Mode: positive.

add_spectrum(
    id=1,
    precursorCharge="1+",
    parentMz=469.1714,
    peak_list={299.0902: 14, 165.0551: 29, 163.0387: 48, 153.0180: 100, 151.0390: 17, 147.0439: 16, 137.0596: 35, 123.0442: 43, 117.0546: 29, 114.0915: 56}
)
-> Small ions: 123.0442 C7H7O2+, 117.0546 C5H9O3+, 114.0915 C6H12NO+. No formula scored well. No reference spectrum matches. Retention 2.7 min.

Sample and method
Species: Euphorbiaceae
Instrument: Q-Exactive Plus
Preparation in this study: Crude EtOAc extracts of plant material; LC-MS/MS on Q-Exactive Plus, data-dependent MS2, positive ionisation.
Method: Q-Exactive Plus, ddMS2, positive mode
Setting: New Caledonia
Extract: ethyl acetate
Material: plant crude extract
Project: New Caledonian Euphorbiaceae part2
Repository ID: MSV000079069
